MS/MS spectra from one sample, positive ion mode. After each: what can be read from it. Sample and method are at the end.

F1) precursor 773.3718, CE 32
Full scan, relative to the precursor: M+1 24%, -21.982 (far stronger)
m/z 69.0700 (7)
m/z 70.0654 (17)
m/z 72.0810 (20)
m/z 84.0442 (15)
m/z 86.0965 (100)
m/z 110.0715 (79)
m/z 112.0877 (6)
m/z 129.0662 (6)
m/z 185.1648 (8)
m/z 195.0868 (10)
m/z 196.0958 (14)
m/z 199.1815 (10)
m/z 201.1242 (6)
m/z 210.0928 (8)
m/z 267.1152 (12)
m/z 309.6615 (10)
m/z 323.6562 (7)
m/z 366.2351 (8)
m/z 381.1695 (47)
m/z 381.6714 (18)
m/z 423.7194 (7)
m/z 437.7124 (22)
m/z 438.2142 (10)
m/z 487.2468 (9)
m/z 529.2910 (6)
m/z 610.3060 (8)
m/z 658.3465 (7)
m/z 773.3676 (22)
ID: Ion C35H54N6NaO12+, likely [M+Na]+ of C35H54N6O12; structure open. Another ion of the same compound would help confirm this. (p = 0.73). Observed at 9.1 min.

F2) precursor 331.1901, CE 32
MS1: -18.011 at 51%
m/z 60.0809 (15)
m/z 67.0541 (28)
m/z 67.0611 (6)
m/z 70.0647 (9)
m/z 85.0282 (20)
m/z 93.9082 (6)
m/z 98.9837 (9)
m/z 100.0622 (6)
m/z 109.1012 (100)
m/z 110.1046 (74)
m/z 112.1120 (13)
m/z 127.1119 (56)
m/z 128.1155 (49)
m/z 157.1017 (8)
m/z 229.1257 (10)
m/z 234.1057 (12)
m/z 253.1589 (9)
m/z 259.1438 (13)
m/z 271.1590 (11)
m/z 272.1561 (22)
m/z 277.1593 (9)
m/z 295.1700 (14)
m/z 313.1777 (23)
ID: Precursor loses 2 H2O to 295.1700. Fragments: 127.1119 C8H15O+, 109.1012 C8H13+, 67.0541 C5H7+. Composition C20H27O4+; not identified further. Observed at 8.8 min.

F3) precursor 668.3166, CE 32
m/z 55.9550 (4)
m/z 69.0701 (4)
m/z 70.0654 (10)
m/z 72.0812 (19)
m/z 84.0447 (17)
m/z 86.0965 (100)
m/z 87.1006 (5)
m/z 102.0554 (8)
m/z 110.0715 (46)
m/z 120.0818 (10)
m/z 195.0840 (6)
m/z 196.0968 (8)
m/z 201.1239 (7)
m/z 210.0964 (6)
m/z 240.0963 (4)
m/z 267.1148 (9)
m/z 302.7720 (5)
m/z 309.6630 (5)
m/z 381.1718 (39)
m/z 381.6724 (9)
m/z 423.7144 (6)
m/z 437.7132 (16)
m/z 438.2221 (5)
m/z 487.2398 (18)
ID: Fragments with one fitting formula: 110.0715 C5H8N3+, 86.0965 C5H12N+, 84.0447 C4H6NO+, 72.0812 C4H10N+, 70.0654 C4H8N+. Possible markers: 110.0715 (histidine immonium), 86.0965 (leucine or isoleucine immonium), 84.0447 (glutamate or glutamine fragment). Formula: undetermined. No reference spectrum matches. The spectrum may be mixed. Observed at 9.1 min.

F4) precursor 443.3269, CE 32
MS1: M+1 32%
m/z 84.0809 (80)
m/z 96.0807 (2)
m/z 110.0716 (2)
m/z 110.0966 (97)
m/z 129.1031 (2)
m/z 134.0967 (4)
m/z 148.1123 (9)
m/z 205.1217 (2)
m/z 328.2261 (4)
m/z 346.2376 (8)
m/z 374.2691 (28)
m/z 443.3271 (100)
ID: Fragments: 374.2691 C23H36NO3+, 110.0966 C7H12N+, 84.0809 C5H10N+. Ion C27H43N2O3+, likely [M+H]+ of C27H42N2O3; structure open. (p = 0.82). Observed at 9.1 min.

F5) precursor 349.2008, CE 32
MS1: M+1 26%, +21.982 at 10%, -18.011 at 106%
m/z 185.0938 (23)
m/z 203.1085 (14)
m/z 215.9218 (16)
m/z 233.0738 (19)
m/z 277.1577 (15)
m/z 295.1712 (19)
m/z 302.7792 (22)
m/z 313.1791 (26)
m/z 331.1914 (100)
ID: Precursor loses H2O to 331.1914, 2 H2O to 313.1791. Composition C20H29O5+; not identified further. Observed at 9.0 min.

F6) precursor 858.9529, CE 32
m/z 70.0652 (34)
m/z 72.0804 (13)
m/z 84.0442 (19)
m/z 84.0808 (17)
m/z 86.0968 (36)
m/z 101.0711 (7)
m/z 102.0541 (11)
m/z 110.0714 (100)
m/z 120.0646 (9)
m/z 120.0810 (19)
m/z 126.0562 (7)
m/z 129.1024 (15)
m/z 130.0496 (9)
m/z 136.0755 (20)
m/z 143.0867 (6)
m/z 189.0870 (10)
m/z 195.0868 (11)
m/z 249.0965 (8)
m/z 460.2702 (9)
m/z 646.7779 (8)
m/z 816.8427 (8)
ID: Fragments with one fitting formula: 136.0755 C8H10NO+, 110.0714 C5H8N3+, 86.0968 C5H12N+, 84.0442 C4H6NO+, 70.0652 C4H8N+. Possible markers: 136.0755 (tyrosine immonium), 110.0714 (histidine immonium), 86.0968 (leucine or isoleucine immonium). Formula: undetermined. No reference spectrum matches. The spectrum may be mixed. Observed at 8.9 min.

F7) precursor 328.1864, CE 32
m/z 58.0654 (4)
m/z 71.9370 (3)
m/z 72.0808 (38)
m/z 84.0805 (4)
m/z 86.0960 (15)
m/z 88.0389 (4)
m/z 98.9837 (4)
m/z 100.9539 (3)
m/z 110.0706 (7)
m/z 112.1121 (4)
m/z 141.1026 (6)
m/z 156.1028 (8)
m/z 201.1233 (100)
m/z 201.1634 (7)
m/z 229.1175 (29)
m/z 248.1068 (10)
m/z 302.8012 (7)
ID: Fragments with one fitting formula: 141.1026 C7H13N2O+, 86.0960 C5H12N+, 72.0808 C4H10N+. Formula: undetermined. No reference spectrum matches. The spectrum may be mixed. Observed at 8.9 min.

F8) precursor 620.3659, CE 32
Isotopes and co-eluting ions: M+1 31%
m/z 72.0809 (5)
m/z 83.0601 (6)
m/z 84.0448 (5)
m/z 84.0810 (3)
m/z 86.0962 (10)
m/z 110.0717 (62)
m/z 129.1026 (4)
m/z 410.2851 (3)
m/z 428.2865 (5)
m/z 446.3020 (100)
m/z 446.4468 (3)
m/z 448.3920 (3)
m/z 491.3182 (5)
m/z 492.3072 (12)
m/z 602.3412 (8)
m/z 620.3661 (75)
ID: Fragments with one fitting formula: 110.0717 C5H8N3+, 86.0962 C5H12N+, 84.0448 C4H6NO+, 83.0601 C4H7N2+, 72.0809 C4H10N+. Possible markers: 110.0717 (histidine immonium). Candidate ion formulas, none certain: C31H50N5O8+, score 0.29; C29H55N3O9P+, score 0.14. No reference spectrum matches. Observed at 9.2 min.

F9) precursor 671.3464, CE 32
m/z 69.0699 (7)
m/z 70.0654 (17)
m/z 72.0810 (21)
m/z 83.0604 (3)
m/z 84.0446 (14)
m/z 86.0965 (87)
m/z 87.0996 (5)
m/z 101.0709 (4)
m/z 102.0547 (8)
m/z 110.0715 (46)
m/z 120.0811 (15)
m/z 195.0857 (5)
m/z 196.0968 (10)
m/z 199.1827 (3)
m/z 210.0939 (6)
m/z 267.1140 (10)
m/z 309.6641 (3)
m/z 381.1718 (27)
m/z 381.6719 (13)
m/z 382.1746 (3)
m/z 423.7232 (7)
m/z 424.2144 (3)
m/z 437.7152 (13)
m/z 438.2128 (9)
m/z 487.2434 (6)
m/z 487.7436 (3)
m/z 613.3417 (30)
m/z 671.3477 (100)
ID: Fragments with one fitting formula: 120.0811 C8H10N+, 110.0715 C5H8N3+, 86.0965 C5H12N+, 72.0810 C4H10N+, 70.0654 C4H8N+. Possible markers: 120.0811 (phenylalanine immonium), 110.0715 (histidine immonium), 86.0965 (leucine or isoleucine immonium). Formula: undetermined. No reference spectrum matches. The spectrum may be mixed. Observed at 9.0 min.

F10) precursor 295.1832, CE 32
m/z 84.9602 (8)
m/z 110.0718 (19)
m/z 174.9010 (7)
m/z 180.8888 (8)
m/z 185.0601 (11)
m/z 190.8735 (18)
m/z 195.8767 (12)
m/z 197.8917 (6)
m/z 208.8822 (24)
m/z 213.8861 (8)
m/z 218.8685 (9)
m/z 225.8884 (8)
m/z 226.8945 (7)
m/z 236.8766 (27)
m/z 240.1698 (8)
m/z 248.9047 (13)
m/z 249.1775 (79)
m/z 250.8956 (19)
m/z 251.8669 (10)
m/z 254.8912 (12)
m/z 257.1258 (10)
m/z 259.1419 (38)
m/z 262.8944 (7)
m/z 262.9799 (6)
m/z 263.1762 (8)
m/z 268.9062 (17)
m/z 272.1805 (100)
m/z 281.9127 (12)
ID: Precursor loses CH2O2 to 249.1775. Formula: undetermined. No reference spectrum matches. The spectrum may be mixed. Observed at 8.9 min.

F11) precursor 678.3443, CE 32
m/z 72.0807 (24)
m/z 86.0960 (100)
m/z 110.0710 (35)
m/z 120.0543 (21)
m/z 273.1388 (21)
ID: Fragments with one fitting formula: 110.0710 C5H8N3+, 86.0960 C5H12N+, 72.0807 C4H10N+. Possible markers: 110.0710 (histidine immonium), 86.0960 (leucine or isoleucine immonium). Formula: undetermined. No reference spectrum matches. Observed at 8.8 min.

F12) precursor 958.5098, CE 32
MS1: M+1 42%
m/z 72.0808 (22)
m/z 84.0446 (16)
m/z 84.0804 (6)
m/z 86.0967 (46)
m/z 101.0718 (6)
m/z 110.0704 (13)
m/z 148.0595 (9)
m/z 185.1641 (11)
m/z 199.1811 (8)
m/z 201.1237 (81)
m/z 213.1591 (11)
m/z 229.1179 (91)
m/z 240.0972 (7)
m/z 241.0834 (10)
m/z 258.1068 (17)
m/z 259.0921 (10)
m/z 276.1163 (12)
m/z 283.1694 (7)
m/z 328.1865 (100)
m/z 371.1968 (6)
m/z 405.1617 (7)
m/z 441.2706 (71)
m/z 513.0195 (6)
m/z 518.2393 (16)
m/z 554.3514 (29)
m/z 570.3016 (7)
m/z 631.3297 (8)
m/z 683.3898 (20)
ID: Fragments with one fitting formula: 86.0967 C5H12N+, 84.0804 C5H10N+, 84.0446 C4H6NO+, 72.0808 C4H10N+. Possible markers: 86.0967 (leucine or isoleucine immonium), 84.0446 (glutamate or glutamine fragment). Formula: undetermined. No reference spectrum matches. Observed at 8.9 min.

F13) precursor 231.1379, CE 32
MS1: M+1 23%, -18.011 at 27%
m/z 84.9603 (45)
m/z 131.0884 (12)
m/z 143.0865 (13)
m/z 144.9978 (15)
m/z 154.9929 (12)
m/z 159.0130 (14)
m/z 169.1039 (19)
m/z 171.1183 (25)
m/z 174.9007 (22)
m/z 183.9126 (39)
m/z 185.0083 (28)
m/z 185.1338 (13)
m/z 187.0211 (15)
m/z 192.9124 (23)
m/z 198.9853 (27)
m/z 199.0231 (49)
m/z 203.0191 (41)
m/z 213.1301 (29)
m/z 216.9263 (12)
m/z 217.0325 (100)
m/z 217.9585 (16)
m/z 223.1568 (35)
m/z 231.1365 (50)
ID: Precursor loses CH2O2 to 185.1338. Best ion formula, uncertain: C15H19O2+. Possibly formed in the source. Much of the strong signal is not assigned to this ion. Observed at 9.1 min.

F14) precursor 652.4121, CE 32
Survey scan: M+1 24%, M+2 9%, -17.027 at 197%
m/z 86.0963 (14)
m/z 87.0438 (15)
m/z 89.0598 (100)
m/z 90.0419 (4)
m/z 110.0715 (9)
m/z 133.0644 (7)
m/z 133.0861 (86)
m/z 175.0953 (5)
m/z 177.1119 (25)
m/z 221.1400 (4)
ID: Fragments: 177.1119 C8H17O4+, 133.0861 C6H13O3+, 89.0598 C4H9O2+. Best ion formula, uncertain: C28H62NO15+. (p = 0.90). Observed at 9.0 min.

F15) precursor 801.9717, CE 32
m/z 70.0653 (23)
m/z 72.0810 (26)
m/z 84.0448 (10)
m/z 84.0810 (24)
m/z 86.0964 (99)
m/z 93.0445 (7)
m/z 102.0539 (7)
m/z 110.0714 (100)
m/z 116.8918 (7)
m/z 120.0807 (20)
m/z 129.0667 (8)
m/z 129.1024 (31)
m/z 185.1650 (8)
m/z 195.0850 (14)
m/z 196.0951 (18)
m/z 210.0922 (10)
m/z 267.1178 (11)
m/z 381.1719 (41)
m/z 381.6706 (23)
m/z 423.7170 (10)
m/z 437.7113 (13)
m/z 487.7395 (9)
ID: Fragments with one fitting formula: 129.1024 C6H13N2O+, 110.0714 C5H8N3+, 86.0964 C5H12N+, 84.0810 C5H10N+, 72.0810 C4H10N+. Possible markers: 110.0714 (histidine immonium), 86.0964 (leucine or isoleucine immonium), 84.0810 (lysine or pipecolate immonium). Formula: undetermined. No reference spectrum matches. The spectrum may be mixed. Observed at 9.2 min.

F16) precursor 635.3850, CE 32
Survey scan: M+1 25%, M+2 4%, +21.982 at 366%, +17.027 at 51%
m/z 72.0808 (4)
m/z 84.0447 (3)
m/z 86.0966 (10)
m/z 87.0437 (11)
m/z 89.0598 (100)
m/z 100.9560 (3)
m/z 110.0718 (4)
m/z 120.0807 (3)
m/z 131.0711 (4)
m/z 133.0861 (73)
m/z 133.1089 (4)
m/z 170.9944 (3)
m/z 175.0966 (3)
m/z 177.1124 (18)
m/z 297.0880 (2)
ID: Fragments with one fitting formula: 133.0861 C6H13O3+, 89.0598 C4H9O2+, 87.0437 C4H7O2+, 86.0966 C5H12N+. Possible markers: 133.0861 (polyethylene glycol unit), 89.0598 (polyethylene glycol unit). Formula: undetermined. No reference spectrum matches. Observed at 9.0 min.

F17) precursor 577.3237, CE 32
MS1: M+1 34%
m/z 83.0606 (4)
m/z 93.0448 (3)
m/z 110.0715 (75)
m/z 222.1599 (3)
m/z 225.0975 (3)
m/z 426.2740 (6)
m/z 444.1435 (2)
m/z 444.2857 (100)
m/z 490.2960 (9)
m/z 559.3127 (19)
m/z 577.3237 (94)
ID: Precursor loses H2O to 559.3127. Fragments with one fitting formula: 110.0715 C5H8N3+. Possible markers: 110.0715 (histidine immonium). Formula: undetermined. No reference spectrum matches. Observed at 9.1 min.

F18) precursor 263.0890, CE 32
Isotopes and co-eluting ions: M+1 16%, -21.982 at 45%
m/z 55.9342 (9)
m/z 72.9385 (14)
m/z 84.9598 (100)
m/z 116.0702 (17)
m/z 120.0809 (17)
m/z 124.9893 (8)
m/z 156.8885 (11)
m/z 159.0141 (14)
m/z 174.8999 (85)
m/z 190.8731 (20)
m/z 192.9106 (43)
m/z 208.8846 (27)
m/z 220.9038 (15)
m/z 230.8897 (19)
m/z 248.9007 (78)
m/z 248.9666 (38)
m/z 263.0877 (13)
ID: Likely inorganic or metal-containing ion. (p = 0.80). Observed at 8.9 min.

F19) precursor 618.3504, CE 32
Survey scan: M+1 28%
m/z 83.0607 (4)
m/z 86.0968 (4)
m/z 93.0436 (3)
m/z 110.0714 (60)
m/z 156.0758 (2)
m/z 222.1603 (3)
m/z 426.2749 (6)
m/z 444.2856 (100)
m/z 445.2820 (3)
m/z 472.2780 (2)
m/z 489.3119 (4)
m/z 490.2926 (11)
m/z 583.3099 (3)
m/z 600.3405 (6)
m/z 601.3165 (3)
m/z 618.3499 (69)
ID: Fragments: 600.3405 C31H46N5O7+, 490.2926 C26H40N3O6+, 444.2856 C25H38N3O4+, 110.0714 C5H8N3+. Best ion formula, uncertain: C31H48N5O8+. (p = 0.51). Observed at 9.0 min.

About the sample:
Species: Homo sapiens
Acquired on: Thermo Q Exactive HF-X Orbitrap
Clinical group: low semen quality
Material: seminal plasma
Birth outcome: Not-live birth
Run details: seminal quality: LSQ; chromatography: Reversed phase; Acquity UPLC HSS T3 C18 (100 x 2.1mm, 1.8um)
Study: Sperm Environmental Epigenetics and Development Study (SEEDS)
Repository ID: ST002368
